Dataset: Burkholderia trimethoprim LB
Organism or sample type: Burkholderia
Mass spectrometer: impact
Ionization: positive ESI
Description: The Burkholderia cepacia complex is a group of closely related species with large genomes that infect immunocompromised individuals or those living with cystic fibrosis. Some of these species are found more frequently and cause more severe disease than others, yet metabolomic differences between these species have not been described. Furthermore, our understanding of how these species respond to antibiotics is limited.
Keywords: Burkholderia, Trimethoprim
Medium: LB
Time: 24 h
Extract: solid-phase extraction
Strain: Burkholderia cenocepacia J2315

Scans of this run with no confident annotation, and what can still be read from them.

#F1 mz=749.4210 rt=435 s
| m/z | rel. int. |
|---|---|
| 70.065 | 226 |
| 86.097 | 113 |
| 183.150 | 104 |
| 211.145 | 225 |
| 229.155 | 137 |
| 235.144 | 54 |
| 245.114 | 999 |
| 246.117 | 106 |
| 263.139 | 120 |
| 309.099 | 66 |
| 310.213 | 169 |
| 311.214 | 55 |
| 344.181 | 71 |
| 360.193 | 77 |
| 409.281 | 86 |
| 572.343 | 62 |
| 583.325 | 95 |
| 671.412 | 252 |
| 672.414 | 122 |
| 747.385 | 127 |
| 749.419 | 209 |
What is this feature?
Low-mass fragments fit 86.097 C5H12N+, 70.065 C4H8N+. Commonly read as 70.065 (proline immonium), though other structures fit.

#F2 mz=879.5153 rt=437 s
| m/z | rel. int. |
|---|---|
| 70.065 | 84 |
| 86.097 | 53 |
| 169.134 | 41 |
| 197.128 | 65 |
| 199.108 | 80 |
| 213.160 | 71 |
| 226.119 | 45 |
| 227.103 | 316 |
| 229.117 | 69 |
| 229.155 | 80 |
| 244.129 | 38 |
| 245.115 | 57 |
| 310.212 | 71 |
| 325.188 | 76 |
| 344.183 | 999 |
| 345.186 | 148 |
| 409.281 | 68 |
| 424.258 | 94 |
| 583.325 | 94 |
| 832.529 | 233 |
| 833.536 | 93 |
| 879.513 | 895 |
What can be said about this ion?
Low-mass fragments fit 86.097 C5H12N+, 70.065 C4H8N+.

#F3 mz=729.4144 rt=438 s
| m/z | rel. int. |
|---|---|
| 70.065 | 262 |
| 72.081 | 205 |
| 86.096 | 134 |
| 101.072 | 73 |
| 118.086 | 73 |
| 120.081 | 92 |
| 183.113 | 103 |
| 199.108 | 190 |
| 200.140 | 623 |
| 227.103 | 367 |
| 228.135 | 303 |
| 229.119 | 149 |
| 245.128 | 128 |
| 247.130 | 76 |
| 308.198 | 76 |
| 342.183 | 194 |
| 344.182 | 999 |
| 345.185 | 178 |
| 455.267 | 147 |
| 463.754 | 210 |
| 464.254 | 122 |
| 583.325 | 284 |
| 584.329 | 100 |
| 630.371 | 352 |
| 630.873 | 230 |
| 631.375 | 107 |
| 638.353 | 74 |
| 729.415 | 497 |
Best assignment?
Low-mass fragments fit 120.081 C8H10N+, 118.086 C5H12NO2+, 101.072 C4H9N2O+, 86.096 C5H12N+, 72.081 C4H10N+, 70.065 C4H8N+. Commonly read as 70.065 (proline immonium), though other structures fit.

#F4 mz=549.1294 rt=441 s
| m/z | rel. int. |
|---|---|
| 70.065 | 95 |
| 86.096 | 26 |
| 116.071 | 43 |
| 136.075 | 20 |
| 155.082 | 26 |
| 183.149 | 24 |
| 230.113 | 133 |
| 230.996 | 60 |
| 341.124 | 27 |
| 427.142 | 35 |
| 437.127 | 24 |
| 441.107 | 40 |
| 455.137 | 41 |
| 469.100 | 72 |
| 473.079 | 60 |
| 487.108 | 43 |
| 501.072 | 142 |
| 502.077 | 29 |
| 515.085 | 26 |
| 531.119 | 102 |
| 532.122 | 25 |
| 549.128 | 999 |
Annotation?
Precursor loses H2O to 531.119. Low-mass fragments fit 155.082 C7H11N2O2+, 116.071 C5H10NO2+, 86.096 C5H12N+, 70.065 C4H8N+. Commonly read as 86.096 (leucine or isoleucine immonium), 70.065 (proline immonium), though other structures fit.

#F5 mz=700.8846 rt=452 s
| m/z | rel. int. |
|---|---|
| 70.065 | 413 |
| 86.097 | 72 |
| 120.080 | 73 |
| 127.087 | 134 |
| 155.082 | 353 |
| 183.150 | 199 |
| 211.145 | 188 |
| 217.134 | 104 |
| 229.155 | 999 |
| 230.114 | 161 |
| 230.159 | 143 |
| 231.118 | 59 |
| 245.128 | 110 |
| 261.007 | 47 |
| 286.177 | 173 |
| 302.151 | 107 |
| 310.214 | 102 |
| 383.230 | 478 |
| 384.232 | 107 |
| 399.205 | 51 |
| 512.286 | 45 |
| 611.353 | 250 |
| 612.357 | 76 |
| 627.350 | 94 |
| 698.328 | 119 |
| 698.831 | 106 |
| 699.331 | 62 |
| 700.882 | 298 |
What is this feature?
Low-mass fragments fit 155.082 C7H11N2O2+, 127.087 C6H11N2O+, 120.080 C8H10N+, 86.097 C5H12N+, 70.065 C4H8N+. Commonly read as 70.065 (proline immonium), though other structures fit.

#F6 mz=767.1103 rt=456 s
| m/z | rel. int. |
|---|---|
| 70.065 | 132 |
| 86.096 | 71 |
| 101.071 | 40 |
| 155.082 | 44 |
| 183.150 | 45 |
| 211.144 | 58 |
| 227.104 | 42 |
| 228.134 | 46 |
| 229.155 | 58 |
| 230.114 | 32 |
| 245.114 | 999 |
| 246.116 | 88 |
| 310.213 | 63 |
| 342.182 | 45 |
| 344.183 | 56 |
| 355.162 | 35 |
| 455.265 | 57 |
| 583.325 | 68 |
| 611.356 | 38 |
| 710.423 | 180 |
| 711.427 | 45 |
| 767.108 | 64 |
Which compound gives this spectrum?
Low-mass fragments fit 86.096 C5H12N+, 70.065 C4H8N+.

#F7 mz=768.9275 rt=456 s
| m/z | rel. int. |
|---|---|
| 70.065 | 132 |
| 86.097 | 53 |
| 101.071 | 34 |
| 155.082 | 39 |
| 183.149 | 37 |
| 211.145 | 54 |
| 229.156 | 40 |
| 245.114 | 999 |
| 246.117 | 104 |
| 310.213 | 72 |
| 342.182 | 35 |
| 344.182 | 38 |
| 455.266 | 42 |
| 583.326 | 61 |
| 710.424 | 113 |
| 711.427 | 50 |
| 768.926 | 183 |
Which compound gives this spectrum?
Low-mass fragments fit 86.097 C5H12N+, 70.065 C4H8N+.

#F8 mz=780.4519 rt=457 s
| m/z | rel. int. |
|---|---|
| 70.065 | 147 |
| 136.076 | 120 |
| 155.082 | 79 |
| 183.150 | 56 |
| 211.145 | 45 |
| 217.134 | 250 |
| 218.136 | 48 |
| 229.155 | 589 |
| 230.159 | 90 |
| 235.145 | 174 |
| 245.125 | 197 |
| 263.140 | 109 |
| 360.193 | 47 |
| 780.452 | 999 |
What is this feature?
Low-mass fragments fit 155.082 C7H11N2O2+, 136.076 C8H10NO+, 70.065 C4H8N+. Commonly read as 136.076 (tyrosine immonium), 70.065 (proline immonium), though other structures fit.

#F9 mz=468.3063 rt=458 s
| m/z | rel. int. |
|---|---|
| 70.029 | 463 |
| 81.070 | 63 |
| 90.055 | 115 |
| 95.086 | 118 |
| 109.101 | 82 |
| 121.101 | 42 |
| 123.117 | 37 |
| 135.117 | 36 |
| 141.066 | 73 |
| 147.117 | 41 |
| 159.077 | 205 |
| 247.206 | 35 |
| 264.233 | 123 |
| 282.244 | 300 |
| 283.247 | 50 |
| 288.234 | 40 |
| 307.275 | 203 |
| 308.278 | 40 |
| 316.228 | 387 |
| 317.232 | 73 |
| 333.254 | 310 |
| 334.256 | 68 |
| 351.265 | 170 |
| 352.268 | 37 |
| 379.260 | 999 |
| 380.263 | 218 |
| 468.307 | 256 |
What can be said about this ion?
Tentative formulas, best first: C24H42N3O6+, score 0.50. Low-mass fragments fit 159.077 C6H11N2O3+, 141.066 C6H9N2O2+, 109.101 C8H13+, 95.086 C7H11+, 90.055 C3H8NO2+, 81.070 C6H9+, 70.029 C3H4NO+.

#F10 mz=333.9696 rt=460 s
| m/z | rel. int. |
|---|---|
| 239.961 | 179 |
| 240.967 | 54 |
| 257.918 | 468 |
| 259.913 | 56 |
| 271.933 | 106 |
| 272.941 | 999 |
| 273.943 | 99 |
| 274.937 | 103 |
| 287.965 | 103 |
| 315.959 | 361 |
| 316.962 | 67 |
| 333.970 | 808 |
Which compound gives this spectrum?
Reads as inorganic or metal-containing ion. Confidence 0.80.

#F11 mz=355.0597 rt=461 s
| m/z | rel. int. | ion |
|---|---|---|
| 97.076 | 31 | C5H9N2+ |
| 229.097 | 32 |  |
| 241.097 | 94 |  |
| 242.103 | 27 |  |
| 259.054 | 52 | C13H11N2O2S+ loss of C2H8S2 |
| 260.061 | 36 | C13H12N2O2S+• |
| 273.069 | 33 | C14H13N2O2S+ loss of CH6S2 |
| 274.077 | 38 | C14H14N2O2S+• |
| 275.031 | 32 | C13H11N2OS2+ loss of C2H8OS |
| 275.085 | 176 | C14H15N2O2S+ loss of CH4S2 |
| 276.013 | 25 |  |
| 276.088 | 23 |  |
| 277.012 | 27 |  |
| 278.018 | 25 |  |
| 291.027 | 66 | C13H11N2O2S2+ loss of C2H8S |
| 292.033 | 108 | C13H12N2O2S2+• |
| 293.042 | 337 | C13H13N2O2S2+ loss of C2H6S |
| 294.045 | 53 |  |
| 295.038 | 19 | C13H15N2S3+ loss of C2H4O2 |
| 307.057 | 101 | C14H15N2O2S2+ loss of CH4S |
| 307.987 | 22 |  |
| 308.064 | 79 | C14H16N2O2S2+• |
| 309.990 | 35 |  |
| 325.014 | 240 | C13H13N2O2S3+ loss of C2H6 |
| 326.017 | 35 |  |
| 327.011 | 22 |  |
| 340.037 | 38 | C14H16N2O2S3+• |
| 355.060 | 999 | C15H19N2O2S3+ precursor |
What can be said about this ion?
Ion C15H19N2O2S3+, likely [M+H]+ of C15H18N2O2S3; structure open. Confidence 0.75.

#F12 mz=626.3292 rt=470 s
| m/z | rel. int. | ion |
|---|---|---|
| 70.065 | 395 | C4H8N+ |
| 86.096 | 30 |  |
| 116.070 | 249 | C5H10NO2+ |
| 183.149 | 735 |  |
| 184.152 | 91 |  |
| 188.045 | 481 | C9H6N3O2+ |
| 189.048 | 51 |  |
| 206.056 | 99 | C9H8N3O3+ |
| 211.144 | 392 | C11H19N2O2+ |
| 212.147 | 48 |  |
| 229.155 | 100 | C11H21N2O3+ |
| 273.135 | 999 | C14H17N4O2+ |
| 274.137 | 150 |  |
| 301.130 | 287 | C15H17N4O3+ |
| 302.134 | 52 |  |
| 326.207 | 659 | C16H28N3O4+ |
| 327.211 | 112 |  |
| 398.182 | 191 | C20H24N5O4+ |
| 399.186 | 38 |  |
| 483.271 | 38 |  |
| 511.265 | 289 | C26H35N6O5+ |
| 512.269 | 87 |  |
| 626.328 | 130 | C31H44N7O7+ precursor |
Annotation?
Ion C31H44N7O7+, likely [M+H]+ of C31H43N7O7; structure open. A better scan would help confirm this. Confidence 0.89.

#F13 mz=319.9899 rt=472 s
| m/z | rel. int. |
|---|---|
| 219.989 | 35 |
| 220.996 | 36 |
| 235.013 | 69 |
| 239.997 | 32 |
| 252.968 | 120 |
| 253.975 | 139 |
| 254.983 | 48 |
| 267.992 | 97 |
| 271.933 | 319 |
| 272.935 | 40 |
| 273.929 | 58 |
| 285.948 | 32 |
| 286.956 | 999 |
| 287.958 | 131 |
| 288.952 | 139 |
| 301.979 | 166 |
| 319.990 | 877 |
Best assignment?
Reads as inorganic or metal-containing ion. Confidence 0.80.

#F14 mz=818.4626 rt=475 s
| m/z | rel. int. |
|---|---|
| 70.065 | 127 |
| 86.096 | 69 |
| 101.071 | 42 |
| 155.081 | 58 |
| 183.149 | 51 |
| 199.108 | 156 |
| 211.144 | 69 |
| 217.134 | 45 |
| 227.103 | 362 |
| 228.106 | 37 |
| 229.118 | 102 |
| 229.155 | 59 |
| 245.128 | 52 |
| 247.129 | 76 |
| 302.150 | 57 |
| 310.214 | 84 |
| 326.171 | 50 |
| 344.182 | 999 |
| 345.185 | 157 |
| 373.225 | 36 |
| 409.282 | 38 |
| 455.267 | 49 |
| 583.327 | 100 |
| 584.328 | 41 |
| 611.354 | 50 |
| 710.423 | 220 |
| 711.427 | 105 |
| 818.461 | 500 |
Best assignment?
Low-mass fragments fit 86.096 C5H12N+, 70.065 C4H8N+.

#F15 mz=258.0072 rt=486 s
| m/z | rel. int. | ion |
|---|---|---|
| 181.002 | 67 |  |
| 182.009 | 97 | C8H8NS2+ loss of C2H4OS |
| 208.996 | 63 |  |
| 210.004 | 999 | C9H8NOS2+ loss of CH4S |
| 211.008 | 136 |  |
| 212.000 | 74 |  |
| 242.985 | 176 | C9H9NOS3+• |
| 258.008 | 918 | C10H12NOS3+ precursor |
What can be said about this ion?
Ion formula probably C10H12NOS3+. Confidence 0.54.
Possible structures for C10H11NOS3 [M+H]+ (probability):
- CSc1cc(O)c(SC)c2sc(C)nc12 (in silico): 13%
- none of these: 87%
